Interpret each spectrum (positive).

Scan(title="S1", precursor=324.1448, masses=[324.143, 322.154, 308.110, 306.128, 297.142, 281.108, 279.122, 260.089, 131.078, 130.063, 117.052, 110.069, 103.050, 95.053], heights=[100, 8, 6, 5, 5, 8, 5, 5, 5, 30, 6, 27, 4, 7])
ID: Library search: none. No confident formula. Precursor loses CH3NO to 279.122. Low-mass fragments fit 117.052 C5H9O3+. Elutes at 4.5 min.

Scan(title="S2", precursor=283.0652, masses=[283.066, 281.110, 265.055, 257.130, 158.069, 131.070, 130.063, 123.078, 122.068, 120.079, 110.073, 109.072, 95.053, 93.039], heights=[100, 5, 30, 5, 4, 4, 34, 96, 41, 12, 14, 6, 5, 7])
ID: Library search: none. Formula candidates: C10H11N4O6+ 0.08. Precursor loses H2O to 265.055. Elutes at 4.6 min.

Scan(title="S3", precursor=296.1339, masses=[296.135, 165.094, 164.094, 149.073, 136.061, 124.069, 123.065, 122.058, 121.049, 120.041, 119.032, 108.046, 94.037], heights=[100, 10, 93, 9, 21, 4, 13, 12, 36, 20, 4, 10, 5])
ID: Tentative composition C12H18N5O4+. A better scan would help confirm this. Confidence 0.54. Elutes at 4.7 min.
Peak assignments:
m/z 296.135 precursor
m/z 122.058 C7H8NO+
m/z 119.032 C4H7O4+
Ranked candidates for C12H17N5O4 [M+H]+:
N6,N6-Dimethyladenosine, CN(C)c1ncnc2c1ncn2C1OC(CO)C(O)C1O, p=34%
other, p=66%

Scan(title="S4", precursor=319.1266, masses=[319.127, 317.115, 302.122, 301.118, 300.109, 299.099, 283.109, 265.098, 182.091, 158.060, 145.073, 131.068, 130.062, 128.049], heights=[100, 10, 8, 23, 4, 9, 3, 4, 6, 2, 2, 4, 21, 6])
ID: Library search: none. Formula candidates: C16H19N2O5+ 0.52. If right, neutral C16H18N2O5, [M+H]+. If C16H19N2O5+: assigned ions: 301.118 C16H17N2O4+, 283.109 C16H15N2O3+, 265.098 C16H13N2O2+, 158.060 C10H8NO+, 128.049 C9H6N+. Elutes at 5.1 min.

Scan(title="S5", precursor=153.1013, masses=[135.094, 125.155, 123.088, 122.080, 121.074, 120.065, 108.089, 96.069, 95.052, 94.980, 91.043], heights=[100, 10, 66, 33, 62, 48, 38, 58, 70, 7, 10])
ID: Tentative composition C8H13N2O+. Elutes at 5.1 min.

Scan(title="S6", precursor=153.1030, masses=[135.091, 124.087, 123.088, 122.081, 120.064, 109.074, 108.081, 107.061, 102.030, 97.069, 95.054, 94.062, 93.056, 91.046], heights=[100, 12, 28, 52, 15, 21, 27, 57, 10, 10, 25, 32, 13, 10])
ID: Likely formula C8H12N2O ([M+H]+, ion C8H13N2O+). Confidence 0.89. Elutes at 5.2 min.
Peak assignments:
m/z 135.091 C8H11N2+ (H2O lost)
m/z 109.074 C6H9N2+ (C2H4O lost)
m/z 108.081 C7H10N+ (CH3NO lost)
m/z 107.061 C6H7N2+ (C2H6O lost)
Ranked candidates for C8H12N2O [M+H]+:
CCc1nccnc1CCO (in silico), p=4%
CCc1cnc(CCO)cn1 (in silico), p=4%
CCc1ncc(CO)nc1C (in silico), p=3%
other, p=89%

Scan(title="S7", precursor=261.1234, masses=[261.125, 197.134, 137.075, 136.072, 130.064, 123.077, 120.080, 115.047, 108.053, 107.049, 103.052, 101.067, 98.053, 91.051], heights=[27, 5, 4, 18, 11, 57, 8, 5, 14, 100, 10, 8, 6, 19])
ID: Likely cyclo(tyrosyl-prolyl), O=C1NC(Cc2ccc(O)cc2)C(=O)N2CCCC12 or a close isomer (C14H16N2O3, [M+H]+). Confidence 0.73. Elutes at 5.4 min.
Peak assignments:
m/z 130.064 C9H8N+
m/z 123.077 C3H11N2O3+
m/z 120.080 C8H10N+
m/z 107.049 C7H7O+
m/z 103.052 C8H7+
m/z 91.051 C2H7N2O2+
Ranked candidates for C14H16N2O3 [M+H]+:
cyclo(tyrosyl-prolyl), O=C1NC(Cc2ccc(O)cc2)C(=O)N2CCCC12, p=73%
O=C1NC2CCCN(C2=O)C1Cc1ccc(O)cc1, p=4%
other, p=23%

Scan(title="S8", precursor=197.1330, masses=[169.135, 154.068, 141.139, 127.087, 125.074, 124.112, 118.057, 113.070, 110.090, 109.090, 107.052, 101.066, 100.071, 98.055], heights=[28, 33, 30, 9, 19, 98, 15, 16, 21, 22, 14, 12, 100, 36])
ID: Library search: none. No confident formula. Elutes at 5.8 min.

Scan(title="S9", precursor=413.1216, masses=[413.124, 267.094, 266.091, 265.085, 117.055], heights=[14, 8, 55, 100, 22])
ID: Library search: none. No confident formula. Elutes at 5.8 min.

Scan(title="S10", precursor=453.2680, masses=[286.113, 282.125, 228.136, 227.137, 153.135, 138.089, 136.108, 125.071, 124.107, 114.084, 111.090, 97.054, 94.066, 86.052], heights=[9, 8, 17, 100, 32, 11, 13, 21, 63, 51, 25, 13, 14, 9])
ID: The ion at 227.137 would be the monomer if this is a proton-bound dimer. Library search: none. No confident formula. Low-mass fragments fit 94.066 C6H8N+. Elutes at 6.4 min.

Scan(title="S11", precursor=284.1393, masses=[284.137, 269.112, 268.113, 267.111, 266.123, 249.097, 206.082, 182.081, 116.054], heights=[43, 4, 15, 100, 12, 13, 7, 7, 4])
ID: Likely metal adduct ion. Confidence 0.69. Elutes at 6.4 min.

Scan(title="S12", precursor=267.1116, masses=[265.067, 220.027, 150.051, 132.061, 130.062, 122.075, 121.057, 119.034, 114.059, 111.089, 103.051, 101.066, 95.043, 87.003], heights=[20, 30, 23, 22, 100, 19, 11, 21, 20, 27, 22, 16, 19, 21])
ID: Tentative composition C16H15N2O2+. This ion alone may not settle the call. Some main peaks are unassigned, so the spectrum may be mixed. Elutes at 6.5 min.

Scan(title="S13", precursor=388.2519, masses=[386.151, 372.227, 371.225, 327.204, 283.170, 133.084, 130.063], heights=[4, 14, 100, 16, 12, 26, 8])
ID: [M+NH4]+ of C16H34O9, probably Octaethylene glycol, OCCOCCOCCOCCOCCOCCOCCOCCO. Class: Organooxygen compounds. Confidence 0.86. Elutes at 6.7 min.
Peak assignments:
m/z 371.225 C16H35O9+ (NH3 lost)
m/z 327.204 C14H31O8+ (*OCCOCCOCCOCCOCCOCCOCCO)
m/z 133.084 C6H13O3+ (*CCOCCOCCO)
Ranked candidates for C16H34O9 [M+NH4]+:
Octaethylene glycol, OCCOCCOCCOCCOCCOCCOCCOCCO, p=86%
other, p=14%

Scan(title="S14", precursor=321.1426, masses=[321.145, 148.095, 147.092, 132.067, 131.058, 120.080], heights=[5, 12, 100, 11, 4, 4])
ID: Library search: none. Formula candidates: C16H21N2O5+ 0.11. Elutes at 6.7 min.

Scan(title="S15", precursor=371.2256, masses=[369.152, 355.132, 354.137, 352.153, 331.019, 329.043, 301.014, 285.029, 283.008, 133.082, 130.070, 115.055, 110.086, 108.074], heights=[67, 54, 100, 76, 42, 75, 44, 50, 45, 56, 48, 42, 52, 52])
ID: Tentative composition C16H35O9+. This ion alone may not settle the call. Some main peaks are unassigned, so the spectrum may be mixed. Elutes at 6.7 min.

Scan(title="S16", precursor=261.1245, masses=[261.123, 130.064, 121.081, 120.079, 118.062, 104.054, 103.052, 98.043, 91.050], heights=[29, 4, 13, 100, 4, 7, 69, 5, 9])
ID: Likely formula C14H16N2O3 ([M+H]+, ion C14H17N2O3+). Confidence 0.78. Elutes at 6.8 min.
Peak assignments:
m/z 261.123 precursor
m/z 130.064 C9H8N+
m/z 120.079 C8H10N+
m/z 91.050 C2H7N2O2+

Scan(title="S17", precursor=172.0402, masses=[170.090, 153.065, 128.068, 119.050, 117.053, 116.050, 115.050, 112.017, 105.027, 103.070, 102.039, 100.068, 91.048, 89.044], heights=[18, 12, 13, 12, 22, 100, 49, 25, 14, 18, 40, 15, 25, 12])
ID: Tentative composition C10H6NO2+. This ion alone may not settle the call. Some main peaks are unassigned, so the spectrum may be mixed. Elutes at 6.9 min.

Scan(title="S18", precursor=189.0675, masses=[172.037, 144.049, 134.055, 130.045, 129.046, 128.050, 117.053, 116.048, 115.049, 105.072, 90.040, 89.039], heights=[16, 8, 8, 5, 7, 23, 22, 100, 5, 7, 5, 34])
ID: Likely formula C10H8N2O2 ([M+H]+, ion C10H9N2O2+). Confidence 0.80. Elutes at 6.9 min.
Peak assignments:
m/z 172.037 C10H6NO2+ (NH3 lost)
m/z 129.046 C8H5N2+ (C2H4O2 lost)
m/z 128.050 C9H6N+ (CH3NO2 lost)
m/z 116.048 C8H6N+ (C2H3NO2 lost)
m/z 89.039 C7H5+

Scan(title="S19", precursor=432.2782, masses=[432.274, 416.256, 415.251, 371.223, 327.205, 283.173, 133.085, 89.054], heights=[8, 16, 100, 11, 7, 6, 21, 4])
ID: [M+NH4]+ of C18H38O10; best candidate, uncertain: Nonaethylene glycol, OCCOCCOCCOCCOCCOCCOCCOCCOCCO. Confidence 0.63. Elutes at 7.1 min.
Peak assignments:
m/z 432.274 precursor
m/z 415.251 C18H39O10+ (NH3 lost)
m/z 371.223 C16H35O9+ (C2H7NO lost)
m/z 283.173 C12H27O7+
m/z 133.085 C6H13O3+
Ranked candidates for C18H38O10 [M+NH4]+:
Nonaethylene glycol, OCCOCCOCCOCCOCCOCCOCCOCCOCCO, p=63%
other, p=37%

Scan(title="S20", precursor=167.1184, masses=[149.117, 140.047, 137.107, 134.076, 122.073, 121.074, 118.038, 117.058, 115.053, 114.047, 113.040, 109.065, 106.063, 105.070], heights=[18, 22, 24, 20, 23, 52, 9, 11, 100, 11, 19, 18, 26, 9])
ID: The ion is C9H15N2O+. A better scan would help confirm this. Some main peaks are unassigned, so the spectrum may be mixed. Elutes at 7.2 min.

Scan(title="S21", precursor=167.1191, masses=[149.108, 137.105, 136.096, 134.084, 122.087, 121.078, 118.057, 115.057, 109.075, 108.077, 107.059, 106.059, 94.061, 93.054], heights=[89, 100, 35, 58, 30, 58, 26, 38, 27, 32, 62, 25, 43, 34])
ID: The ion is C9H15N2O+. A better scan would help confirm this. Some main peaks are unassigned, so the spectrum may be mixed. Elutes at 7.4 min.

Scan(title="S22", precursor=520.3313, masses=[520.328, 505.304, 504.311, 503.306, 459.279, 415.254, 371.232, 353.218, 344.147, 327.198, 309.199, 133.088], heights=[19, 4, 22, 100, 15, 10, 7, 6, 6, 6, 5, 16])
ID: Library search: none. No confident formula. Precursor loses NH3 to 503.306. Elutes at 8.0 min.

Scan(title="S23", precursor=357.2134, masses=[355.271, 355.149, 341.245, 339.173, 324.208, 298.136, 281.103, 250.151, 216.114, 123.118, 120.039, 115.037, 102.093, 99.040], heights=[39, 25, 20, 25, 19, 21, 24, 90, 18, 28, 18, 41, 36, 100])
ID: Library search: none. No confident formula. Precursor loses C3H9N to 298.136. Low-mass fragments fit 123.118 C9H15+. Elutes at 8.1 min.

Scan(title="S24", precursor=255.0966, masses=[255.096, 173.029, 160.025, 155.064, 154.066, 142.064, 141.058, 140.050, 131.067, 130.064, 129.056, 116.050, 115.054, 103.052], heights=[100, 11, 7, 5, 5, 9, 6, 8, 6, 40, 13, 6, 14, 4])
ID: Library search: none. Formula candidates: C15H15N2S+ 0.24; C11H15N2O5+ 0.21. Elutes at 8.4 min.

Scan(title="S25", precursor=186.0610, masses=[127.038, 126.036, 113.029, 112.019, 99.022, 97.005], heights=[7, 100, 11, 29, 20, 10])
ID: Likely formula C8H11NO2S ([M+H]+, ion C8H12NO2S+). Confidence 0.85. Elutes at 8.8 min.
Peak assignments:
m/z 126.036 C6H8NS+ (C2H4O2 lost)
m/z 112.019 C5H6NS+ (C3H6O2 lost)
Ranked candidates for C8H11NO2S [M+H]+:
CC(=O)OCCc1scnc1C, p=49%
other, p=51%

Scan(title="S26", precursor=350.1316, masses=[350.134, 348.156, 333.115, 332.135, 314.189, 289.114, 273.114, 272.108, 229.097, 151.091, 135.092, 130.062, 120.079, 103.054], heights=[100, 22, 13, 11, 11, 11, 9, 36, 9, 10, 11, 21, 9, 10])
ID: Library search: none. No confident formula. Elutes at 8.9 min.

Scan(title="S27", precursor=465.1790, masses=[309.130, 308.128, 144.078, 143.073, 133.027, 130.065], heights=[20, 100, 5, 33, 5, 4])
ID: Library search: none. Formula candidates: C24H25N4O6+ 0.15. Elutes at 9.4 min.

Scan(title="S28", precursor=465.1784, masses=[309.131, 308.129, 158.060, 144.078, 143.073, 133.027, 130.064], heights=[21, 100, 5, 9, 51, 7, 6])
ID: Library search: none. Formula candidates: C24H25N4O6+ 0.25. Elutes at 9.4 min.

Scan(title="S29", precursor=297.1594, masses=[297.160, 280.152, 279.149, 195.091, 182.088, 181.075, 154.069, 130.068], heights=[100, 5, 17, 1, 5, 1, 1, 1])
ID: Likely formula C18H20N2O2 ([M+H]+, ion C18H21N2O2+). Confidence 0.72. Elutes at 9.6 min.
Peak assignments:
m/z 297.160 precursor
m/z 279.149 C18H19N2O+ (H2O lost)
m/z 195.091 C13H11N2+
m/z 181.075 C12H9N2+
Ranked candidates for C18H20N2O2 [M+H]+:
CC12CCC(c3c(C(=O)O)nn(-c4ccccc4)c31)C2(C)C, p=15%
CC1CC(=O)C2=C(C1)N1CCc3ccccc3C1CC2=NO, p=15%
8,8-dipyridin-2-yloct-7-enoic acid, O=C(O)CCCCCC=C(c1ccccn1)c1ccccn1, p=4%
other, p=66%

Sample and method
Sample origin: Bacteria (unidentified marine isolate)
Instrument: micrOTOF-Q II
Insecticidal activity class: C
Extract: ethyl acetate
Method: C18 reverse phase, ESI positive, micrOTOF-Q II
Medium: A1 liquid medium
Material: bacterial culture extract
Dataset: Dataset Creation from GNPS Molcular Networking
Tags: Marine, Bacteria
MassIVE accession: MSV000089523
